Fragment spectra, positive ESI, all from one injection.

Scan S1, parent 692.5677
strong (>30%): 81.0701 [C6H9+] 95.0856 [C7H11+] 279.2321 [C18H31O2+] 297.2426 [C18H33O3+]
medium (5-30%): 67.0546 [C5H7+] 69.0703 [C5H9+] 89.0598 107.0856 [C8H11+] 109.1013 [C8H13+] 121.1013 123.1169 [C9H15+] 133.1013 135.1169 [C10H15+] 137.1326 [C10H17+] 147.1170 [C11H15+] 161.1327 [C12H17+] 243.2109 [C18H27+] 261.2215 [C18H29O+] 280.2355 298.2461 311.2583 [C19H35O3+] 329.2688 [C19H37O4+]
Annotation?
Ion formula probably C38H78NO9+. RT 348 s.

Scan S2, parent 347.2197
strong (>30%): 347.2197 [C19H32NaO4+ (precursor)]
medium (5-30%): 57.0704 [C4H9+] 67.0546 [C5H7+] 69.0702 [C5H9+] 71.0859 [C5H11+] 81.0701 [C6H9+] 93.0700 [C7H9+] 95.0856 [C7H11+] 107.0855 [C8H11+] 109.1013 [C8H13+] 119.0858 [C9H11+] 121.1013 123.1169 [C9H15+] 127.1119 [C8H15O+] 135.1169 [C10H15+] 141.1277 [C9H17O+] 149.1326 [C11H17+ (C8H15NaO4 lost)] 151.0754 [C9H11O2+ (C10H21NaO2 lost)] 261.2215 [C18H29O+ (CH3NaO3 lost)] 279.2326 [C18H31O2+ (CHNaO2 lost)]
weak (<5%): 133.1013 139.1120 [C9H15O+]
Which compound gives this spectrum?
Ion formula probably C19H32NaO4+. RT 349 s.

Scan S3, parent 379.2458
strong (>30%): 89.0599 133.0861 195.1229 [C8H19O5+ (C12H17Na lost)] 379.2460 [C20H36NaO5+ (precursor)]
medium (5-30%): 107.0704 [C4H11O3+] 151.0968 [C6H15O4+] 177.1124
weak (<5%): 57.0704 70.0655 71.0859 85.1014 90.0632 196.1263
Which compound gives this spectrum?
Likely formula C20H36O5 ([M+Na]+, ion C20H36NaO5+). This ion alone may not settle the call. RT 349 s.

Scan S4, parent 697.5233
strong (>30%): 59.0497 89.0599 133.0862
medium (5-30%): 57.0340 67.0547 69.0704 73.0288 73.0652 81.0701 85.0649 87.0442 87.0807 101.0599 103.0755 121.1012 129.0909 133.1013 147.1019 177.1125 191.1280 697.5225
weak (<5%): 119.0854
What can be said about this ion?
By mass alone: 147.1019 C7H15O3+, 129.0909 C7H13O2+, 103.0755 C5H11O2+, 101.0599 C5H9O2+, 89.0599 C4H9O2+, 87.0807 C5H11O+, 87.0442 C4H7O2+, 85.0649 C5H9O+, 81.0701 C6H9+, 73.0652 C4H9O+, 73.0288 C3H5O2+, 69.0704 C5H9+, 67.0547 C5H7+, 59.0497 C3H7O+, 57.0340 C3H5O+. Commonly read as 89.0599 (polyethylene glycol unit), though other structures fit. Candidate ion formulas, none certain: C38H74NaO9+, score 0.32. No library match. RT 349 s.

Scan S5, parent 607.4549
strong (>30%): 337.2352 [C18H34NaO4+]
medium (5-30%): 59.0497 [C3H7O+] 89.0599 165.0912 [C10H13O2+] 293.2092 [C16H30NaO3+] 338.2387 607.4553 [C34H64NaO7+ (precursor)]
weak (<5%): 67.0546 69.0703 73.0288 81.0701 87.0442 93.0699 95.0855 97.0651 101.0598 121.1012 133.0862 147.1017 166.0946 301.8943 339.2404
Which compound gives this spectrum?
Ion formula probably C34H64NaO7+. RT 350 s.

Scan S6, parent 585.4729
strong (>30%): 81.0701 [C6H9+] 95.0856 [C7H11+] 109.1013 [C8H13+] 279.2321 [C18H31O2+] 297.2427 [C18H33O3+]
medium (5-30%): 67.0546 [C5H7+] 69.0703 [C5H9+] 83.0857 [C6H11+] 93.0700 [C7H9+] 97.1013 [C7H13+] 107.0856 [C8H11+] 121.1013 123.1169 [C9H15+] 133.1013 135.1170 [C10H15+] 137.1326 [C10H17+] 147.1170 [C11H15+] 161.1326 [C12H17+] 217.1954 [C16H25+] 243.2109 [C18H27+] 261.2215 [C18H29O+] 280.2353
Annotation?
Ion formula probably C34H65O7+. RT 350 s.

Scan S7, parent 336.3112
strong (>30%): 89.0598 151.0967 [C6H15O4+ (C12H27N lost)]
medium (5-30%): 76.0760 133.0861 152.1001
weak (<5%): 57.0705 [C4H9+] 58.0657 69.0703 71.0859 74.0604 81.0701 83.0856 85.1013 90.0633 93.0701 95.0857 97.1012 107.0705 109.1016 121.1014 123.1172 319.2826
Identity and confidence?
[M+NH4]+ of C18H38O4; a weak lead is Triethylene Glycol Monododecyl Ether, CCCCCCCCCCCCOCCOCCOCCO or something close to it. Class: Organooxygen compounds. RT 351 s.
Possible structures for C18H38O4 [M+NH4]+ (probability): 0.69 Triethylene Glycol Monododecyl Ether, CCCCCCCCCCCCOCCOCCOCCO; 0.06 2-[2-[2-(10-methylundecoxy)ethoxy]ethoxy]ethanol, CC(C)CCCCCCCCCOCCOCCOCCO; 0.05 2-[2-[2-(3-methylundecoxy)ethoxy]ethoxy]ethanol, CCCCCCCCC(C)CCOCCOCCOCCO; 0.04 2-[2-[2-(9-methylundecoxy)ethoxy]ethoxy]ethanol, CCC(C)CCCCCCCCOCCOCCOCCO; 0.03 2-[2-[2-(5-methylundecoxy)ethoxy]ethoxy]ethanol, CCCCCCC(C)CCCCOCCOCCOCCO; 0.13 none of these

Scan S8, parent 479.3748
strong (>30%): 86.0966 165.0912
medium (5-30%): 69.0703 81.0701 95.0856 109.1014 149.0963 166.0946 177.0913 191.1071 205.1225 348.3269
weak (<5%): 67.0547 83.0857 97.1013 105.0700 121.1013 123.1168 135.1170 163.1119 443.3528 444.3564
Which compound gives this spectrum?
By mass alone: 165.0912 C10H13O2+, 149.0963 C10H13O+, 109.1014 C8H13+, 95.0856 C7H11+, 86.0966 C5H12N+, 81.0701 C6H9+, 69.0703 C5H9+. Commonly read as 86.0966 (leucine or isoleucine immonium), though other structures fit. Formula: undetermined. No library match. RT 352 s.

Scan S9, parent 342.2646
strong (>30%): 81.0701 [C6H9+] 95.0856 [C7H11+] 105.0336 [C7H5O+] 109.1013 [C8H13+] 125.0963 [C8H13O+] 133.1013 151.1119 [C10H15O+ (C9H21NO3 lost)] 163.0755 [C10H11O2+ (C9H25NO2 lost)] 275.2009 [C18H27O2+ (CH9NO2 lost)]
medium (5-30%): 55.0184 [C3H3O+] 55.0548 [C4H7+] 67.0547 [C5H7+] 83.0857 [C6H11+] 91.0543 [C7H7+] 93.0700 [C7H9+] 105.0700 [C8H9+] 107.0856 [C8H11+] 123.1169 [C9H15+] 135.1169 [C10H15+] 137.0963 [C9H13O+] 163.1120 [C11H15O+ (C8H21NO3 lost)] 307.2270 [C19H31O3+ (H2O + NH3 lost)]
What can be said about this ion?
A weak lead: FA 18:3;O2 methyl ester, C19H32O4, [M+NH4]+. RT 353 s.

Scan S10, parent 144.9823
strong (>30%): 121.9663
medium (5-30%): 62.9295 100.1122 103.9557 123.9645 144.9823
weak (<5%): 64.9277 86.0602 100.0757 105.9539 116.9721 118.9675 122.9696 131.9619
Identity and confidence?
Likely inorganic or metal-containing ion. RT 353 s.

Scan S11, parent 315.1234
strong (>30%): 57.0704 [C4H9+] 69.0703 [C5H9+] 71.0859 [C5H11+] 81.0701 [C6H9+] 83.0857 [C6H11+] 97.1013 [C7H13+] 123.1169 141.1275 149.0599 [C9H9O2+ (C9H10O3 lost)] 245.2267 263.2372 299.2584
medium (5-30%): 67.0546 [C5H7+] 95.0856 [C7H11+] 105.0337 [C7H5O+] 107.0857 [C8H11+] 109.1013 [C8H13+] 111.1170 133.1013 147.1170 [C11H15+ (C7H4O5 lost)] 253.2528 281.2478
What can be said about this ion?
Composition C18H19O5+; not identified further. This scan alone may not settle the call. RT 354 s.

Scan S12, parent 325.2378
strong (>30%): 62.0605 81.0701 [C6H9+] 133.1013
medium (5-30%): 55.0184 [C3H3O+] 55.0548 [C4H7+] 67.0546 [C5H7+] 69.0703 [C5H9+] 79.0545 [C6H7+] 83.0857 [C6H11+] 91.0543 [C7H7+] 93.0700 [C7H9+] 95.0856 [C7H11+] 97.1013 [C7H13+] 105.0700 [C8H9+] 107.0856 [C8H11+] 109.1013 [C8H13+] 119.0856 [C9H11+] 121.1013 125.0963 [C8H13O+] 151.1120 [C10H15O+ (C9H18O3 lost)] 275.2009 [C18H27O2+ (CH6O2 lost)] 293.2113 [C18H29O3+ (CH4O lost)]
Annotation?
Likely formula C19H32O4 ([M+H]+, ion C19H33O4+). RT 354 s.

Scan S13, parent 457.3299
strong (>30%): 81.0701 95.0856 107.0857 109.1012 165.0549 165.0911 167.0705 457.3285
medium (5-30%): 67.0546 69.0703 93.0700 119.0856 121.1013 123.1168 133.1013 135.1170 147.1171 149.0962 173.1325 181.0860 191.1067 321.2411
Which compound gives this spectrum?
By mass alone: 173.1325 C13H17+, 167.0705 C9H11O3+, 165.0911 C10H13O2+, 149.0962 C10H13O+, 147.1171 C11H15+, 135.1170 C10H15+, 123.1168 C9H15+, 119.0856 C9H11+, 109.1012 C8H13+, 107.0857 C8H11+, 95.0856 C7H11+, 93.0700 C7H9+, 81.0701 C6H9+, 69.0703 C5H9+, 67.0546 C5H7+. Candidate ion formulas, none certain: C27H46NaO4+, score 0.08. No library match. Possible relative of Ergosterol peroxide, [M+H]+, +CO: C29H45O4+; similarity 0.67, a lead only. RT 354 s.

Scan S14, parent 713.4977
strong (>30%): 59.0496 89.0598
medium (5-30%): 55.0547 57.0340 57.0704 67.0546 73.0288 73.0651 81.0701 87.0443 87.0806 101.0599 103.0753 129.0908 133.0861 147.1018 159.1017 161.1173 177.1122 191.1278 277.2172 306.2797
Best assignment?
By mass alone: 161.1173 C8H17O3+, 159.1017 C8H15O3+, 147.1018 C7H15O3+, 129.0908 C7H13O2+, 103.0753 C5H11O2+, 101.0599 C5H9O2+, 89.0598 C4H9O2+, 87.0806 C5H11O+, 87.0443 C4H7O2+, 81.0701 C6H9+, 73.0651 C4H9O+, 73.0288 C3H5O2+, 67.0546 C5H7+, 59.0496 C3H7O+, 57.0704 C4H9+, 57.0340 C3H5O+, 55.0547 C4H7+. Commonly read as 89.0598 (polyethylene glycol unit), though other structures fit. Formula: undetermined. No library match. RT 354 s.

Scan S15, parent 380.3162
strong (>30%): 100.0758 [C5H10NO+]
medium (5-30%): 57.0704 [C4H9+] 70.0655 [C4H8N+] 71.0859 [C5H11+] 89.0598 118.0863 [C5H12NO2+] 133.0861 195.1229
weak (<5%): 80.9481 81.0701 85.1013 95.0857 101.0599 101.0792 109.1013 151.0967 177.1123 196.1263 280.2638 343.2219 344.2257 363.3113
Annotation?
Likely formula C23H41NO3 ([M+H]+, ion C23H42NO3+). RT 355 s.

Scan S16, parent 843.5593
strong (>30%): 86.0966 [C5H12N+] 244.1296 [C10H18N3O4+]
medium (5-30%): 59.0496 [C3H7O+] 69.0339 [C4H5O+] 70.0655 [C4H8N+] 87.0442 [C4H7O2+] 89.0599 101.0599 [C5H9O2+] 103.0755 [C5H11O2+] 120.0809 [C8H10N+] 130.0500 [C5H8NO3+] 133.0861 147.0765 [C5H11N2O3+] 155.0706 [C8H11O3+] 227.1030 [C10H15N2O4+] 343.2224 [C17H31N2O5+]
weak (<5%): 87.0999 146.8557 176.0449 245.1317 390.3477 428.2717
Identity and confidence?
Ion formula probably C45H75N6O9+. RT 356 s.

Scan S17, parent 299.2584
strong (>30%): 62.0605
medium (5-30%): 55.0548 [C4H7+] 57.0704 [C4H9+] 67.0546 [C5H7+] 69.0703 [C5H9+] 71.0859 [C5H11+] 81.0701 [C6H9+] 83.0857 [C6H11+] 85.1014 [C6H13+] 95.0856 [C7H11+] 97.1013 [C7H13+] 107.0856 [C8H11+ (C10H24O3 lost)] 109.1014 [C8H13+ (C10H22O3 lost)] 111.1170 [C8H15+ (C10H20O3 lost)] 123.1170 [C9H15+ (C9H20O3 lost)] 133.1013 141.1275 [C9H17O+ (C9H18O2 lost)] 245.2267 [C18H29+ (3 H2O lost)] 283.2635 299.2584 [C18H35O3+ (precursor)]
weak (<5%): 161.1326 263.2372 [C18H31O+ (2 H2O lost)]
Annotation?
Composition C18H35O3+; not identified further. Class: Fatty Acyls. RT 356 s.
Possible structures for C18H34O3 [M+H]+ (probability): 0.12 10-Oxooctadecanoic acid, CCCCCCCCC(=O)CCCCCCCCC(=O)O; 0.07 FA 18:1+1O, CCCCCCCCC1OC1CCCCCCCC(=O)O; 0.81 none of these

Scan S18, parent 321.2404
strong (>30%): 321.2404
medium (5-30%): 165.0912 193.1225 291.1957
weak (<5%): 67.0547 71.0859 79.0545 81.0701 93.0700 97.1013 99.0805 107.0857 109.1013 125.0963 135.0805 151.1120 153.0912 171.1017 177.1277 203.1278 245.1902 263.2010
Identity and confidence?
Ion formula probably C18H34NaO3+. RT 356 s.

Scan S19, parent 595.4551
strong (>30%): 59.0496 [C3H7O+] 89.0599 311.2194 [C16H32NaO4+] 595.4551 [C33H64NaO7+ (precursor)]
medium (5-30%): 67.0546 [C5H7+] 69.0704 [C5H9+] 70.0656 73.0289 [C3H5O2+] 81.0702 [C6H9+] 95.0858 [C7H11+] 103.0753 [C5H11O2+] 109.1013 [C8H13+] 121.1010 133.1015 135.1172 [C10H15+] 139.9528 175.0543 193.8911 235.0574 307.2249 [C17H32NaO3+] 312.2221 374.2074
Best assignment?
Likely formula C33H64O7 ([M+Na]+, ion C33H64NaO7+). This ion alone may not settle the call. RT 357 s.

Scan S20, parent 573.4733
strong (>30%): 69.0703 [C5H9+] 81.0701 [C6H9+] 83.0857 [C6H11+] 95.0856 [C7H11+] 97.1013 [C7H13+] 109.1013 [C8H13+] 111.1170 [C8H15+] 121.1013 133.1013 135.1170 [C10H15+] 217.1954 [C16H25+] 235.2058 [C16H27O+] 253.2165 [C16H29O2+] 285.2425 [C17H33O3+]
medium (5-30%): 57.0704 [C4H9+] 67.0546 [C5H7+] 107.0856 [C8H11+] 123.1169 [C9H15+] 139.1121 [C9H15O+] 147.1169 [C11H15+] 161.1327 [C12H17+] 276.0650
Identity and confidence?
Likely formula C33H64O7 ([M+H]+, ion C33H65O7+). RT 357 s.

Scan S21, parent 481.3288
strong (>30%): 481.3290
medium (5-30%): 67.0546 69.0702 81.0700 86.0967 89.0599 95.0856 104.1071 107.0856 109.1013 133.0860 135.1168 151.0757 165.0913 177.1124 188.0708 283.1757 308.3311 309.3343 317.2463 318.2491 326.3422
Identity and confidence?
By mass alone: 165.0913 C10H13O2+, 151.0757 C9H11O2+, 135.1168 C10H15+, 109.1013 C8H13+, 107.0856 C8H11+, 104.1071 C5H14NO+, 95.0856 C7H11+, 89.0599 C4H9O2+, 86.0967 C5H12N+, 81.0700 C6H9+, 69.0702 C5H9+, 67.0546 C5H7+. Commonly read as 104.1071 (choline), 89.0599 (polyethylene glycol unit), 86.0967 (leucine or isoleucine immonium), though other structures fit. Formula: undetermined. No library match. RT 358 s.

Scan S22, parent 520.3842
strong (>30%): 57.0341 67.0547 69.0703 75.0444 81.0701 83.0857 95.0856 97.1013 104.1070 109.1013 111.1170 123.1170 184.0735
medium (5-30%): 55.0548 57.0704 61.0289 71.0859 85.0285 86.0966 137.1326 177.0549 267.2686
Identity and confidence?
By mass alone: 137.1326 C10H17+, 123.1170 C9H15+, 111.1170 C8H15+, 109.1013 C8H13+, 104.1070 C5H14NO+, 97.1013 C7H13+, 95.0856 C7H11+, 86.0966 C5H12N+, 85.0285 C4H5O2+, 83.0857 C6H11+, 81.0701 C6H9+, 75.0444 C3H7O2+, 71.0859 C5H11+, 69.0703 C5H9+, 67.0547 C5H7+, 61.0289 C2H5O2+. Commonly read as 104.1070 (choline), though other structures fit. Candidate ion formulas, none certain: C27H54NO8+, score 0.42. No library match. RT 358 s.

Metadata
Species: Mus musculus
Acquired on: Q Exactive
Preparation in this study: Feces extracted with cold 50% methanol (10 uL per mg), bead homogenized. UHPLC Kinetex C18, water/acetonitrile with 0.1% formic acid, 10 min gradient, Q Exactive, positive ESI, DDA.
Material: feces
Method: C18 positive mode DDA Q Exactive
Title: Maternal Infant Mouse Antibiotics
Keywords: antibiotics, milk
